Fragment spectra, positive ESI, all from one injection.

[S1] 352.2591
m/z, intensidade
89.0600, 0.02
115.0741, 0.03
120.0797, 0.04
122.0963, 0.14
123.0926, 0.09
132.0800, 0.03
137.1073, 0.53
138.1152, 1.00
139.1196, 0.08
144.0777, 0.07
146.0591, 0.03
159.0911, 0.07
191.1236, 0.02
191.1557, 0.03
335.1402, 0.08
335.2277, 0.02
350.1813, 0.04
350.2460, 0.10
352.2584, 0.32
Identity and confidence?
Ion formula probably C19H34N3O3+. (p = 0.51). tR 2.8 min.
Annotated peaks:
  352.2584: precursor
  159.0911: C10H11N2+
  144.0777: C5H10N3O2+
  137.1073: C8H13N2+
  123.0926: C7H11N2+
  122.0963: C8H12N+

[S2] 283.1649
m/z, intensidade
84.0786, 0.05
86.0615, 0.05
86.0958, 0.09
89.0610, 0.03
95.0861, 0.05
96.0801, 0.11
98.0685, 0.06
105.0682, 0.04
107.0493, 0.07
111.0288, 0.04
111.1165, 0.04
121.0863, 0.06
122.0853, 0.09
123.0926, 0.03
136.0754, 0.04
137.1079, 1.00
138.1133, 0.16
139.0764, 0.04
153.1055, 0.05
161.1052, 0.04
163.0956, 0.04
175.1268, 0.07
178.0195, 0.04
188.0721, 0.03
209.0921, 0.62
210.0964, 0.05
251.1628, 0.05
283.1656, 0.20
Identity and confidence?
Losses from the precursor: C6H10O4 to 137.1079. By mass alone: 137.1079 C8H13N2+, 121.0863 C5H13O3+, 107.0493 C7H7O+, 86.0958 C5H12N+. Candidate ion formulas, none certain: C14H23N2O4+ 0.37. tR 2.8 min.

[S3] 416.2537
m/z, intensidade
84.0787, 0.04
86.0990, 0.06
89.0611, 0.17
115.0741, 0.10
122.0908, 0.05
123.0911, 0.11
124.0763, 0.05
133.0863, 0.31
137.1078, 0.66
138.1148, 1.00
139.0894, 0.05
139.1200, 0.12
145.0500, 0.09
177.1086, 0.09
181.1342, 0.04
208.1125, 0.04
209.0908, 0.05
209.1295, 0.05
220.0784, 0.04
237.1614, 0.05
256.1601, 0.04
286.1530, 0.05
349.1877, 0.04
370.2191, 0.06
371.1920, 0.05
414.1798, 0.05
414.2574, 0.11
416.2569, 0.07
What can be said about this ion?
By mass alone: 137.1078 C8H13N2+, 133.0863 C6H13O3+, 124.0763 C7H10NO+, 123.0911 C7H11N2+. Often a marker: 133.0863 (polyethylene glycol unit); isomers are possible. tR 2.8 min.

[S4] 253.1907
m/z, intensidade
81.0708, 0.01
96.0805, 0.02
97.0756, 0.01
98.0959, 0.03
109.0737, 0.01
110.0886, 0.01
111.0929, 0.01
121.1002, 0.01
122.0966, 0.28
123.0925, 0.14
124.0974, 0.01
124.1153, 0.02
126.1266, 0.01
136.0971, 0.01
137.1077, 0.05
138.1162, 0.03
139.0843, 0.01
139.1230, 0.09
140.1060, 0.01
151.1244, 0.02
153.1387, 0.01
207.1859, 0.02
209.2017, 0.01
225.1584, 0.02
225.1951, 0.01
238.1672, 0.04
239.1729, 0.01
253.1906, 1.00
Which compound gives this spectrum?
Likely formula C14H24N2O2 ([M+H]+, ion C14H25N2O2+). (p = 0.74). tR 2.9 min.
Annotated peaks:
  253.1906: precursor
  238.1672: C13H22N2O2+•
  209.2017: C13H25N2+ (CO2 lost)
  207.1859: C13H23N2+ (CH2O2 lost)
  139.1230: C8H15N2+
  137.1077: C8H13N2+
  123.0925: C7H11N2+
  122.0966: C8H12N+
  98.0959: C6H12N+
  96.0805: C6H10N+
  81.0708: C6H9+

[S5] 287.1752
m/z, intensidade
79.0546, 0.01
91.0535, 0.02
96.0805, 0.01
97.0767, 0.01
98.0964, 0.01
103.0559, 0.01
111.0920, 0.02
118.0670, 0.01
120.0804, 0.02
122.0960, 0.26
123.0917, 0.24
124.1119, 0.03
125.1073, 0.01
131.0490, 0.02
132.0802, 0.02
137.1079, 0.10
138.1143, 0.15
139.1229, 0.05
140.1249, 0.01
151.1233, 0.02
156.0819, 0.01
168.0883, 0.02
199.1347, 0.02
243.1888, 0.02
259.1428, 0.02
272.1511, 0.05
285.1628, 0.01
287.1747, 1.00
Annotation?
Likely formula C17H22N2O2 ([M+H]+, ion C17H23N2O2+). (p = 0.84). tR 2.9 min.
Annotated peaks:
  287.1747: precursor
  272.1511: C16H20N2O2+•
  151.1233: C9H15N2+
  139.1229: C8H15N2+
  137.1079: C8H13N2+
  132.0802: C9H10N+
  131.0490: C9H7O+
  125.1073: C7H13N2+
  124.1119: C8H14N+
  123.0917: C7H11N2+
  122.0960: C8H12N+
  120.0804: C8H10N+
  111.0920: C6H11N2+
  97.0767: C5H9N2+
  96.0805: C6H10N+
  91.0535: C7H7+
  79.0546: C6H7+

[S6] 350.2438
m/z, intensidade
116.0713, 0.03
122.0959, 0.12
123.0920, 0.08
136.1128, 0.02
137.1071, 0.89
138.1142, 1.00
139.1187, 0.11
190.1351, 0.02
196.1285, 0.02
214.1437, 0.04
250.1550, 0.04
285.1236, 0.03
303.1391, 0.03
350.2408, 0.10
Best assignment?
By mass alone: 137.1071 C8H13N2+, 123.0920 C7H11N2+, 122.0959 C8H12N+. tR 2.9 min.

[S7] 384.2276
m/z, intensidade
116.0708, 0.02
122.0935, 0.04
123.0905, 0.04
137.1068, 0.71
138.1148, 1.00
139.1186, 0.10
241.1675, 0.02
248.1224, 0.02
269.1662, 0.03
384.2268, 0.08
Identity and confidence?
By mass alone: 137.1068 C8H13N2+. Candidate ion formulas, none certain: C22H30N3O3+ 0.83. If right, neutral C22H29N3O3, [M+H]+. tR 2.9 min.

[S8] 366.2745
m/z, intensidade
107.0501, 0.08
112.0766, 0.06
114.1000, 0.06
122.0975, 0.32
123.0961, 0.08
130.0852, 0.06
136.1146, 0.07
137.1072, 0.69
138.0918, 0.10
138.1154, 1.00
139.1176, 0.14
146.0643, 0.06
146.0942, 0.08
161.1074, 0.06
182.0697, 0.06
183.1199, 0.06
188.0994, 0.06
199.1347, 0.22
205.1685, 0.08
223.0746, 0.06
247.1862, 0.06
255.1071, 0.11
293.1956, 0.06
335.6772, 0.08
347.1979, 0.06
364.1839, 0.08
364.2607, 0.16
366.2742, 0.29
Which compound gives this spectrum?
By mass alone: 161.1074 C10H13N2+, 138.0918 C8H12NO+, 137.1072 C8H13N2+. tR 3.0 min.

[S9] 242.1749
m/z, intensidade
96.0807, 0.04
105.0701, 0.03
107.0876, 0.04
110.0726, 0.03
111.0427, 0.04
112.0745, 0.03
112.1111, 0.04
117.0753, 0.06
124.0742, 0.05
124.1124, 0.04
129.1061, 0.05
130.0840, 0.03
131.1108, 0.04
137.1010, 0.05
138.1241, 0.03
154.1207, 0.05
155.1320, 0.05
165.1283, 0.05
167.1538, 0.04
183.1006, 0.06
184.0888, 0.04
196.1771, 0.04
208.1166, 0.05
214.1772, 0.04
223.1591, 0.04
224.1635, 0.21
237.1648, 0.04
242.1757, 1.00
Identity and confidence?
Likely formula C13H23NO3 ([M+H]+, ion C13H24NO3+). tR 3.0 min.

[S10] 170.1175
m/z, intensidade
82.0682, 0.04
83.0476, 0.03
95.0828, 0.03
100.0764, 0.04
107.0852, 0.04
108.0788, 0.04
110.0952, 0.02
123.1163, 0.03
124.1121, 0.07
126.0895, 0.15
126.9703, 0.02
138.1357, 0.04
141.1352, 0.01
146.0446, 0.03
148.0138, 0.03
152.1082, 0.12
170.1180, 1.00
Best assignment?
Ion formula C9H16NO2+; adduct and structure open. tR 3.1 min.

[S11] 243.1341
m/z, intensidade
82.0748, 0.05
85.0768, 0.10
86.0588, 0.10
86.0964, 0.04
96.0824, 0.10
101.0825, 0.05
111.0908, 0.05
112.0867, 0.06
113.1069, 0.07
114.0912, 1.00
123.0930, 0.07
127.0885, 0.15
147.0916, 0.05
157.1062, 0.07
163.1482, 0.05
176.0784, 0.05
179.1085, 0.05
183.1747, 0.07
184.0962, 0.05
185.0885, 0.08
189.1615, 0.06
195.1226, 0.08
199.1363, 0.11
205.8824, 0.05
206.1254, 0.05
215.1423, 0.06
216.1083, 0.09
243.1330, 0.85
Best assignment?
Likely formula C11H18N2O4 ([M+H]+, ion C11H19N2O4+). (p = 0.74). tR 3.1 min.
Annotated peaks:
  243.1330: precursor
  184.0962: C9H14NO3+ (C2H5NO lost)
  147.0916: C9H11N2+ (C2H8O4 lost)
  114.0912: C6H12NO+
  113.1069: C6H13N2+
  111.0908: C6H11N2+
  86.0964: C5H12N+
  85.0768: C4H9N2+

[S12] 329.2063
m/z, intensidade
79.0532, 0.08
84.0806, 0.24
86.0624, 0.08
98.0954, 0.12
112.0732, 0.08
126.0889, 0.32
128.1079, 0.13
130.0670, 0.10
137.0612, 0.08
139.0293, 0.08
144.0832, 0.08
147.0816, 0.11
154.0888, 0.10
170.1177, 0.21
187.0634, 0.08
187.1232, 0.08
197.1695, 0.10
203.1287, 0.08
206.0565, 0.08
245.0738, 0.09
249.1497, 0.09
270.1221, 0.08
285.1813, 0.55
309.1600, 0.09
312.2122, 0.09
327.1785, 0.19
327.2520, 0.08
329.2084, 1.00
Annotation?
By mass alone: 170.1177 C9H16NO2+, 84.0806 C5H10N+. Often a marker: 84.0806 (lysine or pipecolate immonium); isomers are possible. tR 3.1 min.

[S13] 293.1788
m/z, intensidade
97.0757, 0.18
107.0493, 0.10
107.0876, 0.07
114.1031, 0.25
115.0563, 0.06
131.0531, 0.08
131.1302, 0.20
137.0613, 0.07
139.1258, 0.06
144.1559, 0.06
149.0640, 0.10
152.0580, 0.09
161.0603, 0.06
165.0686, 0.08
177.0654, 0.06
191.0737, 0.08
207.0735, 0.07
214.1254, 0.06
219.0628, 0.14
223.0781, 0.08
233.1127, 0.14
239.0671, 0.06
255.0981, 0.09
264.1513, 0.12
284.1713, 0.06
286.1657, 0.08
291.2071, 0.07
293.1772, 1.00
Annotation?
By mass alone: 97.0757 C5H9N2+. tR 3.1 min.

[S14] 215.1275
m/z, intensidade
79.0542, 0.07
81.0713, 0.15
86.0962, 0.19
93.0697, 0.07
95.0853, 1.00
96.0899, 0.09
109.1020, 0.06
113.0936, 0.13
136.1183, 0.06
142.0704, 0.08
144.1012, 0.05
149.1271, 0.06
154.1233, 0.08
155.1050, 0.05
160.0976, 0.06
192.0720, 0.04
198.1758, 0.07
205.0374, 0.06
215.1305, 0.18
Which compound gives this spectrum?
By mass alone: 160.0976 C7H14NO3+, 154.1233 C9H16NO+, 109.1020 C8H13+, 95.0853 C7H11+, 93.0697 C7H9+, 86.0962 C5H12N+, 79.0542 C6H7+. Often a marker: 86.0962 (leucine or isoleucine immonium); isomers are possible. tR 3.2 min.

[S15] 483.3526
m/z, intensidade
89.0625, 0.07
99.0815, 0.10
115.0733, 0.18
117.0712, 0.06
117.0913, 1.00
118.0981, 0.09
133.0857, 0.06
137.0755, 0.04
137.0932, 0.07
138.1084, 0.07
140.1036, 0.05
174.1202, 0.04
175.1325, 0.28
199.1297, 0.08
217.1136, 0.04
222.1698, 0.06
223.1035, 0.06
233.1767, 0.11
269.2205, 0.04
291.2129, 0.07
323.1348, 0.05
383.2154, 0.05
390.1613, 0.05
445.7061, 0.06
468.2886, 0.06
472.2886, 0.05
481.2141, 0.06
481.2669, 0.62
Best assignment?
[M+H]+ of C24H50O9, probably PPG (8), CC(O)COC(C)COC(C)COC(C)COC(C)COC(C)COC(C)COC(C)CO. (p = 0.83). tR 3.2 min.
Chance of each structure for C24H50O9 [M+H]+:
  PPG (8), CC(O)COC(C)COC(C)COC(C)COC(C)COC(C)COC(C)COC(C)CO 0.83
  CC(O)COC(C)COC(C)COC(C)COCC(C)OCC(C)OCC(C)OCC(C)O 0.04
  other 0.13
Annotated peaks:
  175.1325: C9H19O3+
  133.0857: C6H13O3+
  117.0913: C6H13O2+
  99.0815: C6H11O+

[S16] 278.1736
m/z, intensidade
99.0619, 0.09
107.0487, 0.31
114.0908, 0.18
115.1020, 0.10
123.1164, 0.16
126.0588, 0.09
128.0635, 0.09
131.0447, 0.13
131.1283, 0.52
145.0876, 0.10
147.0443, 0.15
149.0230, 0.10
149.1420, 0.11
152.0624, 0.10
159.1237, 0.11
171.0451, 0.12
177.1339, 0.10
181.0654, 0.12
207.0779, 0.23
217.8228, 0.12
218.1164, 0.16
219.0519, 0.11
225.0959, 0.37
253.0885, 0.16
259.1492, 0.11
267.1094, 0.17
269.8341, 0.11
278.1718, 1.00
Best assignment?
By mass alone: 159.1237 C6H15N4O+, 123.1164 C9H15+. tR 3.2 min.

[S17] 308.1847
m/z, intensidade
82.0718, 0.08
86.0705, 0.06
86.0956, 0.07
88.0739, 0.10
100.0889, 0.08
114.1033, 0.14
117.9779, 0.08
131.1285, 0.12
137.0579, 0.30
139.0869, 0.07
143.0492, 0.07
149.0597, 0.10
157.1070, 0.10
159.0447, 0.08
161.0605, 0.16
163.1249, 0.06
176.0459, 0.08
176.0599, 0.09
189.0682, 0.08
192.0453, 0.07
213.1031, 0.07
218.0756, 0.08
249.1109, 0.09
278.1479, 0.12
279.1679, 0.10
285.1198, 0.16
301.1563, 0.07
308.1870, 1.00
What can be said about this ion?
Losses from the precursor: C3H9N to 249.1109. By mass alone: 131.1285 C5H15N4+. tR 3.3 min.

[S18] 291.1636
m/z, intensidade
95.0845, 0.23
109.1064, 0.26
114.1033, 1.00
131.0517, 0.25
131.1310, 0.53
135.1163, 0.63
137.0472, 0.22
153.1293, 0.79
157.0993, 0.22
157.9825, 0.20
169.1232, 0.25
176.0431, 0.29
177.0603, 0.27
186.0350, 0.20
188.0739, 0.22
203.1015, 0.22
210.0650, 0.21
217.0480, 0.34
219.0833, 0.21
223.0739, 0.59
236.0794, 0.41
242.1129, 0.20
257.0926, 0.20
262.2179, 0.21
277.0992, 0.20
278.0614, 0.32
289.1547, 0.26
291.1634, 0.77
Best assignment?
By mass alone: 169.1232 C10H17O2+, 135.1163 C10H15+. tR 3.3 min.

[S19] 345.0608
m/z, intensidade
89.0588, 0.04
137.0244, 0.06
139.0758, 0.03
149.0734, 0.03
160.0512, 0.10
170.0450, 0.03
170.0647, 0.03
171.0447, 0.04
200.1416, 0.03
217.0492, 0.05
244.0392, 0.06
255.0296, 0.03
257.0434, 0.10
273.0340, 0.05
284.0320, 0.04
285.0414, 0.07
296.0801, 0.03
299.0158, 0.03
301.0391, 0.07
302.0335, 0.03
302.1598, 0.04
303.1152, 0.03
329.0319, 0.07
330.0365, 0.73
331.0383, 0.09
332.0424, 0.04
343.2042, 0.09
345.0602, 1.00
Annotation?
Likely formula C17H12O8 ([M+H]+, ion C17H13O8+). Likely class: Flavonoids. (p = 0.83). tR 3.3 min.
Annotated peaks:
  345.0602: precursor
  330.0365: C16H10O8+•
  257.0434: C14H9O5+ (C3H4O3 lost)
  217.0492: C12H9O4+
  171.0447: C11H7O2+
  160.0512: C10H8O2+•
  137.0244: C7H5O3+

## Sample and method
Source: Homo sapiens
Instrument: maXis
Method: maXis QTOF LC-MS
Title: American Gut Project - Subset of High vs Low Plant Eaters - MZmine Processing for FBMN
